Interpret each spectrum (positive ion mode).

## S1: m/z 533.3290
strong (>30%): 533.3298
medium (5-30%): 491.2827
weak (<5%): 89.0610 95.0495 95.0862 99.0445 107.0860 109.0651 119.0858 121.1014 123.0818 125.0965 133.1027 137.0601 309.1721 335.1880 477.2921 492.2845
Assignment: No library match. No confident formula. Mass differences fit C3H6 to 491.2827. Fragments with one fitting formula: 125.0965 C8H13O+, 121.1014 C9H13+, 119.0858 C9H11+, 109.0651 C7H9O+, 107.0860 C8H11+, 99.0445 C5H7O2+, 95.0862 C7H11+, 95.0495 C6H7O+. tR 239 s.

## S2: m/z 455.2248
strong (>30%): 455.2245 [precursor]
medium (5-30%): 101.0600 [C5H9O2+] 125.0961 [C8H13O+] 189.1119 [C9H17O4+] 211.0939 [C9H16NaO4+] 267.1199 [C12H20NaO5+]
weak (<5%): 81.0704 [C6H9+] 83.0862 [C6H11+] 87.0445 [C4H7O2+] 95.0859 [C7H11+] 97.1015 [C7H13+] 99.0444 [C5H7O2+] 107.0859 [C8H11+] 111.0805 [C7H11O+] 143.1176 212.0975 245.1378 [C12H21O5+] 268.1234
Assignment: Best ion formula, uncertain: C21H36NaO9+. tR 239 s.

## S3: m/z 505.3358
strong (>30%): 505.3350 [precursor]
medium (5-30%): 125.0962 [C8H13O+] 227.1273 [C12H19O4+] 245.1380 [C12H21O5+]
weak (<5%): 83.0504 93.0702 [C7H9+] 95.0495 [C6H7O+] 95.0860 [C7H11+] 97.1016 [C7H13+] 107.0858 [C8H11+] 109.1014 [C8H13+] 119.0856 [C9H11+] 121.1013 [C9H13+] 163.1116 [C11H15O+] 189.1121 [C9H17O4+] 251.1254 301.1638 [C13H26NaO6+] 471.2584
Assignment: Best ion formula, uncertain: C24H50NaO9+. This ion alone may not settle the call. (p = 0.74). tR 240 s.

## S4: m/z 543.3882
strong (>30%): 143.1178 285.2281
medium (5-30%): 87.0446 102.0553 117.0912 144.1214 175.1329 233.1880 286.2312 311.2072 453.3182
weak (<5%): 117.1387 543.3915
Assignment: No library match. No confident formula. Fragments with one fitting formula: 117.0912 C6H13O2+, 102.0553 C4H8NO2+, 87.0446 C4H7O2+. tR 240 s.

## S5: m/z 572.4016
strong (>30%): 89.0602 [C4H9O2+] 99.0808 [C6H11O+] 115.0756 [C6H11O2+] 133.0859 [C6H13O3+] 157.1223 [C9H17O2+]
medium (5-30%): 81.0704 [C6H9+] 87.0446 [C4H7O2+] 97.0653 [C6H9O+] 99.0445 [C5H7O2+] 101.0965 [C6H13O+] 107.0871 109.0663 117.0914 [C6H13O2+] 125.0978 143.1068 [C8H15O2+] 158.1258 177.1121 [C8H17O4+] 283.1750 [C12H27O7+]
Assignment: Best ion formula, uncertain: C27H58NO11+. The call may need more than this one scan. (p = 0.54). tR 241 s.
Structure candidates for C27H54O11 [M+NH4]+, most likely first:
CCCCCCCCC(=O)OCCOCCOCCOCCOCCOCCOCCOCCOCCO, p=0.32
something else, p=0.68

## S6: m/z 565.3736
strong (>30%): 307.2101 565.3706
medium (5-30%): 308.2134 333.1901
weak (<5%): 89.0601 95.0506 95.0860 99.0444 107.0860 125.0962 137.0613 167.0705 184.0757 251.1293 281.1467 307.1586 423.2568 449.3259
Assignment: Best ion formula, uncertain: C32H53O8+. This ion alone may not settle the call. tR 241 s.

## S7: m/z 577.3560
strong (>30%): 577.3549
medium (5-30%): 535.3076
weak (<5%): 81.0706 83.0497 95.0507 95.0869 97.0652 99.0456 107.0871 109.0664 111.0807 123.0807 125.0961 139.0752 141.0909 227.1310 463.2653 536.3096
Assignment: Best ion formula, uncertain: C40H46N2Na+. This ion alone may not settle the call. tR 241 s.

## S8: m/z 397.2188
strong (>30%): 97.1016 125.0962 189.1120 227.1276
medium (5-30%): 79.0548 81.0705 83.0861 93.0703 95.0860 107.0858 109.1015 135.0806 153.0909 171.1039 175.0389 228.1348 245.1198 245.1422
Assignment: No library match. No confident formula. Fragments with one fitting formula: 135.0806 C9H11O+, 125.0962 C8H13O+, 109.1015 C8H13+, 107.0858 C8H11+, 97.1016 C7H13+, 95.0860 C7H11+, 93.0703 C7H9+, 83.0861 C6H11+, 81.0705 C6H9+, 79.0548 C6H7+. tR 242 s.

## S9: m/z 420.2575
strong (>30%): 95.0860 [C7H11+] 125.0962 [C8H13O+] 189.1120 [C9H17O4+] 215.1278 [C11H19O4+] 227.1276 [C12H19O4+] 245.1379 [C12H21O5+] 385.2217 [C20H33O7+ (loss of H2O + NH3)]
medium (5-30%): 83.0860 [C6H11+] 97.1016 [C7H13+] 107.0857 [C8H11+] 109.1015 [C8H13+] 159.1019 [C8H15O3+] 175.0968 [C8H15O4+] 213.1116 [C11H17O4+] 229.1434 [C12H21O4+] 231.1223 [C11H19O5+] 363.2131 386.2251
Assignment: Best ion formula, uncertain: C20H38NO8+. tR 242 s.

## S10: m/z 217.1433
strong (>30%): 97.1016 [C7H13+] 107.0858 [C8H11+] 125.0962 [C8H13O+ (loss of C3H8O3)] 217.1427 [precursor]
medium (5-30%): 79.0548 [C6H7+] 81.0705 [C6H9+] 83.0861 [C6H11+] 93.0704 [C7H9+] 95.0861 [C7H11+] 98.1048 126.0996 135.0805 [C9H11O+ (loss of C2H10O3)] 143.1065 [C8H15O2+ (loss of C3H6O2)] 153.0910 [C9H13O2+ (loss of C2H8O2)] 159.1167 171.1013 [C9H15O3+ (loss of C2H6O)] 171.1379 [C10H19O2+ (loss of CH2O2)] 189.1118 [C9H17O4+ (loss of C2H4)]
Assignment: A weak lead: MG 8:0;O, C11H22O5, [M+H-H2O]+. (p = 0.67). tR 243 s.

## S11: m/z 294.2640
strong (>30%): 81.0704 [C6H9+] 93.0703 [C7H9+] 95.0860 [C7H11+] 99.0445 [C5H7O2+] 99.0809 [C6H11O+] 107.0859 [C8H11+] 109.1015 [C8H13+] 115.1120 [C7H15O+] 119.0857 [C9H11+] 121.1013 [C9H13+] 125.0599 151.1115 [C10H15O+] 163.1116 173.1536 209.1172 249.2059 [C13H29O4+ (loss of C2H7N)] 277.1844 277.2207
Assignment: Best ion formula, uncertain: C15H36NO4+. The call may need more than this one scan. (p = 0.67). tR 243 s.
Structure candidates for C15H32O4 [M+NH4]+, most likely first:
2-[2-(2-nonoxyethoxy)ethoxy]ethanol, CCCCCCCCCOCCOCCOCCO, p=0.24
2-[2-[2-(7-methyloctoxy)ethoxy]ethoxy]ethanol, CC(C)CCCCCCOCCOCCOCCO, p=0.03
2-[2-[2-(6-methyloctoxy)ethoxy]ethoxy]ethanol, CCC(C)CCCCCOCCOCCOCCO, p=0.03
something else, p=0.70

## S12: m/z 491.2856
strong (>30%): 101.0601 [C5H9O2+] 111.0443 [C6H7O2+] 129.0547 [C6H9O3+] 147.0651 [C6H11O4+] 201.1120 [C10H17O4+]
medium (5-30%): 83.0497 [C5H7O+] 130.0579 183.1015 [C10H15O3+] 202.1152 329.1591 [C16H25O7+]
weak (<5%): 148.0683 401.2162 [C20H33O8+ (loss of C4H10O2)]
Assignment: Likely O=C(CCCCC(=O)OCCCCOC(=O)CCCCC(=O)OCCCCO)OCCCCO (C24H42O10, [M+H]+). Class: Carboxylic acids and derivatives. (p = 0.72). tR 244 s.
Structure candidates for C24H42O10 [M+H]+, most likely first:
O=C(CCCCC(=O)OCCCCOC(=O)CCCCC(=O)OCCCCO)OCCCCO, p=0.72
something else, p=0.28

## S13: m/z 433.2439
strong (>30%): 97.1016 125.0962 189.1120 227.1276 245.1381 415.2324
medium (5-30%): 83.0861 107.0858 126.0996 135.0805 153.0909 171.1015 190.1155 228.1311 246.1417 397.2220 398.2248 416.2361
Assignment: Probably not a sample metabolite as such: magnesium adduct ion, MgC18H39N3O5S+. (p = 0.54). tR 245 s.

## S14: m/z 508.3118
strong (>30%): 111.0443 [C6H7O2+] 129.0547 [C6H9O3+] 147.0651 [C6H11O4+] 201.1120 [C10H17O4+]
medium (5-30%): 101.0601 [C5H9O2+] 183.1015 [C10H15O3+] 202.1153 329.1590 401.2168
weak (<5%): 83.0496 [C5H7O+] 130.0580 148.0684
Assignment: Likely O=C(CCCCC(=O)OCCCCOC(=O)CCCCC(=O)OCCCCO)OCCCCO (C24H42O10, [M+NH4]+). Class: Carboxylic acids and derivatives. (p = 0.78). tR 245 s.
Structure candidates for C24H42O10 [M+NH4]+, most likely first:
O=C(CCCCC(=O)OCCCCOC(=O)CCCCC(=O)OCCCCO)OCCCCO, p=0.78
something else, p=0.22

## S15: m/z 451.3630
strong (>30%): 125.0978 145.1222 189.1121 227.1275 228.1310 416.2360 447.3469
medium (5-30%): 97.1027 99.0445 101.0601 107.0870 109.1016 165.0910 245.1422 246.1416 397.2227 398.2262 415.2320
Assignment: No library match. No confident formula. Fragments with one fitting formula: 109.1016 C8H13+, 101.0601 C5H9O2+, 99.0445 C5H7O2+. tR 246 s.

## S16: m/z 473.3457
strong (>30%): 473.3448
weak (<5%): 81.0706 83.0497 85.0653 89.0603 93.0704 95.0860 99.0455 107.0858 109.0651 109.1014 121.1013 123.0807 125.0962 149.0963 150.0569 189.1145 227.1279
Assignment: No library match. Tentative formulas, best first: C26H49O7+ 0.14; C24H50NaO7+ 0.10. Fragments with one fitting formula: 149.0963 C10H13O+, 125.0962 C8H13O+, 123.0807 C8H11O+, 121.1013 C9H13+, 109.1014 C8H13+, 109.0651 C7H9O+, 107.0858 C8H11+, 95.0860 C7H11+, 93.0704 C7H9+, 89.0603 C4H9O2+, 85.0653 C5H9O+, 83.0497 C5H7O+, 81.0706 C6H9+. Possible markers: 89.0603 (polyethylene glycol unit). tR 246 s.

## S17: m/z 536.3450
strong (>30%): 83.0862 [C6H11+] 85.0654 [C5H9O+] 89.0601 [C4H9O2+] 95.0860 [C7H11+] 99.0446 [C5H7O2+] 101.0603 [C5H9O2+] 107.0858 [C8H11+] 111.0444 [C6H7O2+] 111.0807 [C7H11O+] 123.0807 [C8H11O+] 125.0962 [C8H13O+] 129.0548 [C6H9O3+] 133.0875 137.0596 [C8H9O2+] 147.0670 187.0966 [C9H15O4+] 201.1120 [C10H17O4+] 227.1312 [C15H17NO+•]
Assignment: Best ion formula, uncertain: C26H50NO10+. (p = 0.80). tR 247 s.

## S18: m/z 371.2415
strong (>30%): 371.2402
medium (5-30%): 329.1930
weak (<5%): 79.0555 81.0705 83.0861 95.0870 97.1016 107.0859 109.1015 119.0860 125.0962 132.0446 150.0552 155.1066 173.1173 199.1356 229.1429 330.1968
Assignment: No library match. No confident formula. Fragments with one fitting formula: 173.1173 C9H17O3+, 125.0962 C8H13O+, 119.0860 C9H11+, 109.1015 C8H13+, 107.0859 C8H11+, 97.1016 C7H13+, 83.0861 C6H11+, 81.0705 C6H9+. tR 247 s.

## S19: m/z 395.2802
strong (>30%): 81.0705 [C6H9+] 93.0703 [C7H9+] 95.0860 [C7H11+] 99.0808 [C6H11O+] 107.0859 [C8H11+] 109.1015 [C8H13+] 123.0806 [C8H11O+] 125.0962 [C8H13O+] 127.1118 [C8H15O+] 149.0960 [C10H13O+] 155.1066 [C9H15O2+] 157.1222 [C9H17O2+] 165.1273 [C11H17O+] 189.1301 209.1532 [C13H21O2+] 221.1536 [C14H21O2+] 295.2260 [C18H31O3+] 377.2694 [C23H37O4+ (loss of H2O)]
Assignment: Composition C23H39O5+; not identified further. A better scan would help confirm this. (p = 0.92). tR 247 s.

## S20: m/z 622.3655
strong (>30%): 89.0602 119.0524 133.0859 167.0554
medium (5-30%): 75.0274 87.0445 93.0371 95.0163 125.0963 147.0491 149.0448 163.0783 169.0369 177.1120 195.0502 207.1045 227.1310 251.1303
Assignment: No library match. No confident formula. Fragments with one fitting formula: 133.0859 C6H13O3+, 125.0963 C8H13O+, 89.0602 C4H9O2+, 87.0445 C4H7O2+. Possible markers: 133.0859 (polyethylene glycol unit), 89.0602 (polyethylene glycol unit). tR 248 s.

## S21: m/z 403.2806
strong (>30%): 270.2425 [C16H32NO2+]
medium (5-30%): 226.2163 [C14H28NO+] 271.2458
Assignment: Best ion formula, uncertain: C20H39N2O6+. (p = 0.52). tR 248 s.
Structure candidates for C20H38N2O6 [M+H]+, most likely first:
CCCCCCCCCCCC(=O)N(CCO)CCN(CC(=O)O)CC(=O)O, p=0.43
something else, p=0.57

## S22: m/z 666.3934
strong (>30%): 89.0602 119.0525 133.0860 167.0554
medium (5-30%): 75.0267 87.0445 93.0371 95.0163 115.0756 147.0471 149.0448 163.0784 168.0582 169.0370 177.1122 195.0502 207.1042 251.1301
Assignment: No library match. No confident formula. Fragments with one fitting formula: 133.0860 C6H13O3+, 115.0756 C6H11O2+, 89.0602 C4H9O2+, 87.0445 C4H7O2+. Possible markers: 133.0860 (polyethylene glycol unit), 89.0602 (polyethylene glycol unit). tR 248 s.

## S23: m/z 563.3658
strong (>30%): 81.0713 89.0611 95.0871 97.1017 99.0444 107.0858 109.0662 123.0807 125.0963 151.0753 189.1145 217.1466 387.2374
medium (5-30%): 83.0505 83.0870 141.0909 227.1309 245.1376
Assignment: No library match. No confident formula. Fragments with one fitting formula: 125.0963 C8H13O+, 123.0807 C8H11O+, 107.0858 C8H11+, 99.0444 C5H7O2+, 97.1017 C7H13+. tR 249 s.

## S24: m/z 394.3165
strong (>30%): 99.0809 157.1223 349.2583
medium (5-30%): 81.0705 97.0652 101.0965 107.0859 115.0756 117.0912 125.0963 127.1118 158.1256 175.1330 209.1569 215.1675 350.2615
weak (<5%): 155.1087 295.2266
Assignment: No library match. Tentative formulas, best first: C20H44NO6+ 0.69. If C20H44NO6+: assigned ions: 349.2583 C18H37O6+, 295.2266 C18H31O3+, 175.1330 C9H19O3+, 157.1223 C9H17O2+, 127.1118 C8H15O+, 125.0963 C8H13O+, 117.0912 C6H13O2+, 115.0756 C6H11O2+, 107.0859 C8H11+, 101.0965 C6H13O+, 99.0809 C6H11O+, 97.0652 C6H9O+, 81.0705 C6H9+. Mass differences fit C2H7N to 349.2583. tR 249 s.

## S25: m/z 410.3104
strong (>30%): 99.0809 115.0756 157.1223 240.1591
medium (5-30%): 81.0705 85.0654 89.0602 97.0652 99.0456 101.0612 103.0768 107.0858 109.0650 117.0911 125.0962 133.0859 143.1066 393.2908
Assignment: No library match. Tentative formulas, best first: C20H44NO7+ 0.29. Fragments with one fitting formula: 143.1066 C8H15O2+, 125.0962 C8H13O+, 117.0911 C6H13O2+, 115.0756 C6H11O2+, 109.0650 C7H9O+, 107.0858 C8H11+, 99.0809 C6H11O+, 97.0652 C6H9O+, 89.0602 C4H9O2+, 85.0654 C5H9O+, 81.0705 C6H9+. tR 250 s.

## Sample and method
Listed for the study as a whole: Homo sapiens, environmental samples
Instrument: Orbitrap (Q-Exactive)
Preparation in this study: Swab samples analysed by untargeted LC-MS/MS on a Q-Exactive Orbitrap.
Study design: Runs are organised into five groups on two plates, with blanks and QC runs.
Sample: material: swab
